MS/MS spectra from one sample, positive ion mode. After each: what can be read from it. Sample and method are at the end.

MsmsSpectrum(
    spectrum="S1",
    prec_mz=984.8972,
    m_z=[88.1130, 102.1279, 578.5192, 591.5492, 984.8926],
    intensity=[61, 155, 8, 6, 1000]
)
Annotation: Ion formula probably C63H118NO6+. Estimated probability 0.85. Elutes at 10.5 min.

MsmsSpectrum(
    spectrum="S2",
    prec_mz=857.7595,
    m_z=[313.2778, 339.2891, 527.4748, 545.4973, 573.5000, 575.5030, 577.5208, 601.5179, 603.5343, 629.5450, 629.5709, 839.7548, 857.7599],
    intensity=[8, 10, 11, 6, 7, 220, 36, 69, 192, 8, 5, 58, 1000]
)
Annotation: Ion formula probably C55H101O6+. Elutes at 10.4 min.
Assigned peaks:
  339.2891 C21H39O3+
  575.5030 C37H67O4+
  577.5208 C37H69O4+
  601.5179 C39H69O4+
  603.5343 C39H71O4+
  857.7599 C55H101O6+ (precursor)

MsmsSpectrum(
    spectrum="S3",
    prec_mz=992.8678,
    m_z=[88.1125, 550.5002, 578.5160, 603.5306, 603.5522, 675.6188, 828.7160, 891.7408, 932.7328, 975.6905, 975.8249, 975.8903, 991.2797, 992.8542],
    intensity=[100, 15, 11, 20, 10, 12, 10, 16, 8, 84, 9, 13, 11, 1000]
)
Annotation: Ion formula probably C64H114NO6+. Estimated probability 0.55. Elutes at 10.3 min.
Assigned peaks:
  88.1125 C5H14N+
  550.5002 C38H64NO+
  578.5160 C36H68NO4+
  603.5306 C39H71O4+
  675.6188 C43H81NO4+•
  828.7160 C53H96O6+•
  891.7408 C58H99O6+
  992.8542 C64H114NO6+ (precursor)

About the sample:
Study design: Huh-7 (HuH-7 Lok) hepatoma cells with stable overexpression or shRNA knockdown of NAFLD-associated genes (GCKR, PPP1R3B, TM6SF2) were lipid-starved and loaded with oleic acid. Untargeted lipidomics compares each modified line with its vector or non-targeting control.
Method: positive mode QTOF lipidomics
Run type: pooled QC
Project: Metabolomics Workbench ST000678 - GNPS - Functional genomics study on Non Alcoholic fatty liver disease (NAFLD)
